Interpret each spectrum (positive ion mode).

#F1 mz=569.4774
569.4802,32 "C34H65O6+ (precursor)"
383.3521,15 "C24H47O3+ (loss of C10H18O3)"
300.2587,22
299.2586,68 "C18H35O3+"
282.2514,22
281.2459,80 "C18H33O2+"
271.2271,100 "C16H31O3+"
263.2376,19 "C18H31O+"
254.2187,10
253.2162,86 "C16H29O2+"
235.2061,35 "C16H27O+"
217.1949,16 "C16H25+"
179.1456,12
145.0877,19
135.1168,12 "C10H15+"
111.1168,13 "C8H15+"
109.1012,10 "C8H13+"
97.1013,13 "C7H13+"
Call: Tentative composition C34H65O6+. RT = 608 s

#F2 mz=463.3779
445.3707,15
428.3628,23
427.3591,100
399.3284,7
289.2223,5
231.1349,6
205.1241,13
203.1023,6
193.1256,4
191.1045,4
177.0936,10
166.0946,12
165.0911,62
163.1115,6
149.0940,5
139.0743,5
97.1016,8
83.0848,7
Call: Tentative composition C29H51O4+. Another ion of the same compound would help confirm this. RT = 608 s

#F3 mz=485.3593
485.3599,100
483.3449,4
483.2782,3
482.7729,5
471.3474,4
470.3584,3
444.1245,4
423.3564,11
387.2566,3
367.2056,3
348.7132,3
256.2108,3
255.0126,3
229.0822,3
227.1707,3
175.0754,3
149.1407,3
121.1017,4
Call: Composition C29H50NaO4+; not identified further. Another ion of the same compound would help confirm this. RT = 608 s

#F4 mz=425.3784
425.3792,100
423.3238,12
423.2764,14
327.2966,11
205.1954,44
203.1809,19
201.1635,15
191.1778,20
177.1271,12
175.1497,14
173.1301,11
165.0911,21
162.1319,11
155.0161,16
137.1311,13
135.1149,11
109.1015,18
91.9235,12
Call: Tentative composition C30H49O+. RT = 609 s

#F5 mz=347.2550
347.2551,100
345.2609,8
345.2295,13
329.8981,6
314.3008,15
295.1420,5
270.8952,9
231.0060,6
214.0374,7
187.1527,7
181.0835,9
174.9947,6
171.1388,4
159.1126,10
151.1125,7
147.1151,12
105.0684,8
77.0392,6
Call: Tentative composition C20H36NaO3+. Another ion of the same compound would help confirm this. RT = 610 s

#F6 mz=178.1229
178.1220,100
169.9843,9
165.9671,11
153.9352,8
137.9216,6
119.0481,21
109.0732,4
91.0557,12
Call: Composition C11H16NO+; not identified further. A better scan would help confirm this. RT = 611 s

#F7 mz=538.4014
536.2693,22
535.2709,33
476.2547,5
447.2197,3
404.1987,2
398.3895,2
397.3829,19 "C29H49+ (loss of C2H8NO4P)"
282.2833,2
175.1441,3
147.1165,3
142.0268,100 "C2H9NO4P+"
97.1007,4
Call: [M+H]+ of C31H56NO4P; probably CCC(CCC(C)C1CCC2C3CC=C4CC(OP(=O)(O)OCCN)CCC4(C)C3CCC12C)C(C)C or a near isomer. Likely class: Steroids and steroid derivatives. RT = 611 s.
Candidates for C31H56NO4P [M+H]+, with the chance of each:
CCC(CCC(C)C1CCC2C3CC=C4CC(OP(=O)(O)OCCN)CCC4(C)C3CCC12C)C(C)C, p=0.38
none of these, p=0.62

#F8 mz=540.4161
540.4145,9 "C31H59NO4P+ (precursor)"
538.3901,18
538.2442,2
537.2745,10
520.3776,4
398.3862,6
397.3724,16
367.3845,3
215.1800,3
143.0284,3
142.0260,100 "C2H9NO4P+"
135.1176,4
Call: Likely formula C31H58NO4P ([M+H]+, ion C31H59NO4P+). A better scan would help confirm this. RT = 615 s.
Candidates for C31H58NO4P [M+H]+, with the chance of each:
CCC(CCC(C)C1CCC2C3CCC4CC(OP(=O)(O)OCCN)CCC4(C)C3CCC12C)C(C)C, p=0.32
none of these, p=0.68

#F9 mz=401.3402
399.4395,4
382.3287,3
350.2153,2
319.2596,2
275.2047,5
213.0132,2
211.0110,2
205.1081,2
191.1073,10
177.0903,33 "C11H13O2+"
165.0918,4
163.0749,12 "C10H11O2+"
163.0536,5
151.0765,3
138.0602,8
137.0590,100 "C8H9O2+"
111.1181,6
97.1025,3
Call: Likely formula C27H44O2 ([M+H]+, ion C27H45O2+). Likely class: Prenol lipids. A better scan would help confirm this. RT = 616 s.
Candidates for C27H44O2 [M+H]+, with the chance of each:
CC(=CCCC(C)CCCC1(C)CCc2cc(O)cc(C)c2O1)CCCC(C)C, p=0.29
C=C(CCCC(C)CCCC(C)CCCC(C)C)CCC1=CC(=O)C=C(C)C1=O, p=0.04
none of these, p=0.67

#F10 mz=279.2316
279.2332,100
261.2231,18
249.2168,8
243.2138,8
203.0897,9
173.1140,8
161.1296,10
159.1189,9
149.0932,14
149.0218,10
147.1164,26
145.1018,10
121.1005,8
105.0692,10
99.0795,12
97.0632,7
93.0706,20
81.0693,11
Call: Fragments with one fitting formula: 147.1164 C11H15+, 121.1005 C9H13+, 105.0692 C8H9+, 81.0693 C6H9+. RT = 617 s

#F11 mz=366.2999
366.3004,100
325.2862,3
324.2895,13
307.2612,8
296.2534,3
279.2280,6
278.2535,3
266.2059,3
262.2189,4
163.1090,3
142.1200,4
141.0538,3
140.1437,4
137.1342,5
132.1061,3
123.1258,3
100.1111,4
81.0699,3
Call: Composition C22H40NO3+; not identified further. RT = 617 s

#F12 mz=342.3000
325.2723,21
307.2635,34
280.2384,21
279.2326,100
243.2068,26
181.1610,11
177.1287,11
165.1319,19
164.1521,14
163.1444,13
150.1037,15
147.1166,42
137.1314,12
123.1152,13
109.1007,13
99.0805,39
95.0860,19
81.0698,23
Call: Composition C20H40NO3+; not identified further. RT = 617 s

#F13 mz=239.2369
239.2355,58 "C16H31O+ (precursor)"
229.1509,8
221.2251,14 "C16H29+ (loss of H2O)"
179.0922,6
173.9796,6
127.1530,7
125.1313,13 "C9H17+ (loss of C7H14O)"
123.1157,44 "C9H15+ (loss of C7H16O)"
113.1357,6
111.1138,9
109.1020,28
99.1190,10
97.1015,21 "C7H13+ (loss of C9H18O)"
95.0862,100 "C7H11+ (loss of C9H20O)"
85.1013,51 "C6H13+ (loss of C10H18O)"
84.0897,11
83.0857,45 "C6H11+ (loss of C10H20O)"
81.0708,68
Call: Likely formula C16H32O2 ([M+H-H2O]+, ion C16H31O+). Likely class: Fatty Acyls. A better scan would help confirm this. RT = 619 s.
Candidates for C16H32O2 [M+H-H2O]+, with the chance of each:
Palmitic acid, CCCCCCCCCCCCCCCC(=O)O, p=0.42
2,3-dimethyltetradecanoic acid, CCCCCCCCCCCC(C)C(C)C(=O)O, p=0.03
none of these, p=0.55

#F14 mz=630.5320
613.5084,45
595.4928,51 "C36H67O6+ (loss of H2O + NH3)"
567.4615,20 "C34H63O6+ (loss of C2H9NO)"
365.3017,17
337.2337,56
316.2533,18
315.2540,78 "C21H33NO+•"
299.2578,76 "C18H35O3+"
298.2469,32
297.2420,100 "C18H33O3+"
281.2458,14
279.2310,78 "C18H31O2+"
253.2167,23 "C16H29O2+"
235.2052,33 "C16H27O+"
217.1947,41 "C16H25+"
216.0627,76 "C9H12O6+•"
179.1433,16 "C12H19O+"
155.1048,14
Call: Tentative composition C36H72NO7+. RT = 621 s

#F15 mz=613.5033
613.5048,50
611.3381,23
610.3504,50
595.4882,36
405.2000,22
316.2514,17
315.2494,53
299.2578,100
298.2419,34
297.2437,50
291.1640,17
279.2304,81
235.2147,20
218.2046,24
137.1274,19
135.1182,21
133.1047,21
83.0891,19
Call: Tentative composition C36H69O7+. RT = 622 s

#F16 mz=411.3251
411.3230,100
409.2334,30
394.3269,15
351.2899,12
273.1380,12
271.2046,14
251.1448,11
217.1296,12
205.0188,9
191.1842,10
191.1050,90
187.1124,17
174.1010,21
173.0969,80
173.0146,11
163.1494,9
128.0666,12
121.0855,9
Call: Composition C28H43O2+; not identified further. RT = 623 s

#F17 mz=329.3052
312.3627,4
312.2968,17
311.2950,100 "C20H39O2+ (loss of H2O)"
311.1754,5
272.8810,4
270.3021,5
266.2581,7
265.2513,13 "C18H33O+ (loss of C2H8O2)"
247.2368,21
191.1845,5
163.1505,7
149.1295,5
137.1331,8 "C10H17+ (loss of C10H24O3)"
109.1018,9 "C8H13+"
101.0626,4
97.1014,8 "C7H13+"
97.0653,8 "C6H9O+"
83.0852,9 "C6H11+"
Call: Composition C20H41O3+; not identified further. A better scan would help confirm this. RT = 625 s.
Candidates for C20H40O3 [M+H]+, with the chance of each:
omega-hydroxy-3,7,11,15-tetramethyl-hexadecanoate, CC(CO)CCCC(C)CCCC(C)CCCC(C)CC(=O)O, p=0.17
Glycol stearate, CCCCCCCCCCCCCCCCCC(=O)OCCO, p=0.16
3-hydroxyeicosanoate, CCCCCCCCCCCCCCCCCC(O)CC(=O)O, p=0.05
none of these, p=0.62

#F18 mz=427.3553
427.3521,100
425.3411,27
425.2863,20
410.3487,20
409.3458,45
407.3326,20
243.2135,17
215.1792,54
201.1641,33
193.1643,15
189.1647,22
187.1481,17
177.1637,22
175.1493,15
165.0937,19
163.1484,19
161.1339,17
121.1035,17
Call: Ranked ion formulas (unconfirmed): C29H47O2+ (score 0.72, explains 45%). If C29H47O2+: assigned ions: 409.3458 C29H45O+, 215.1792 C16H23+, 201.1641 C15H21+, 187.1481 C14H19+, 177.1637 C13H21+, 163.1484 C12H19+. RT = 625 s

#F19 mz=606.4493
606.4492,100 "C32H65NO7P+ (precursor)"
604.8328,3
604.2781,4
603.4327,4
590.4257,4
588.4474,9
536.2803,5
533.2466,13
462.2345,4
460.2270,6
447.2159,5
309.2820,6
185.0770,7
184.0729,78 "C5H15NO4P+"
166.0617,10 "C5H13NO3P+"
125.0013,6
104.1083,16
104.0589,4
Call: Probably LPC 24:1, C32H64NO7P, as [M+H]+. RT = 628 s

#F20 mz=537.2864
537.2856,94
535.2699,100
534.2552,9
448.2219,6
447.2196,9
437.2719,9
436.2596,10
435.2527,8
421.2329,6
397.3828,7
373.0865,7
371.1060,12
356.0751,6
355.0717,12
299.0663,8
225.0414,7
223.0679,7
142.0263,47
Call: Tentative composition C33H37N4O3+. A better scan would help confirm this. RT = 629 s

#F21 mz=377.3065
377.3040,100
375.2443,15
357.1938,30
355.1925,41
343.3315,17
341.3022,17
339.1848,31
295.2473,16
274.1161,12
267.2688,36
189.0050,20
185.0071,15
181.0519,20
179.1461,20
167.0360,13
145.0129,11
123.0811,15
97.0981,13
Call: Tentative composition C24H41O3+. A better scan would help confirm this. Much of the strong signal is not assigned to this ion. RT = 630 s

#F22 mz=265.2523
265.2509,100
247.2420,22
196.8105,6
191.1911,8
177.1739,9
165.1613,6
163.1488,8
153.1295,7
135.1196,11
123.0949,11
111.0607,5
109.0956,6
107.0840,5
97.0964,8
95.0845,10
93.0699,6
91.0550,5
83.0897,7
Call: Composition C18H33O+; not identified further. RT = 632 s

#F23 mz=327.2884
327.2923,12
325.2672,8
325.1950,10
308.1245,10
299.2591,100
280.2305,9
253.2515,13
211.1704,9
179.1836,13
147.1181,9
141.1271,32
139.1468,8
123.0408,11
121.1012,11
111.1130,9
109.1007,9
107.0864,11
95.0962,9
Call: Tentative composition C20H39O3+. RT = 640 s

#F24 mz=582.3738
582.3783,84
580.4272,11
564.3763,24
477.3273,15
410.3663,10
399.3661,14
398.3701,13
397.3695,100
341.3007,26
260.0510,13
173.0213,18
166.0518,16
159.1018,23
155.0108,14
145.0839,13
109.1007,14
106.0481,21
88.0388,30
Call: Tentative composition C28H57NO9P+. A better scan would help confirm this. RT = 640 s

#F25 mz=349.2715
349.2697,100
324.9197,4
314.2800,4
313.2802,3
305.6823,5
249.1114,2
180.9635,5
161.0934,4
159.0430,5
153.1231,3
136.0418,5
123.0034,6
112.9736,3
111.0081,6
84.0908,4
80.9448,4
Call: Tentative composition C20H38NaO3+. Another ion of the same compound would help confirm this. RT = 641 s

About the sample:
Sample origin: Mus musculus
Instrument: maXis
Data set: CalTech murine model autism study
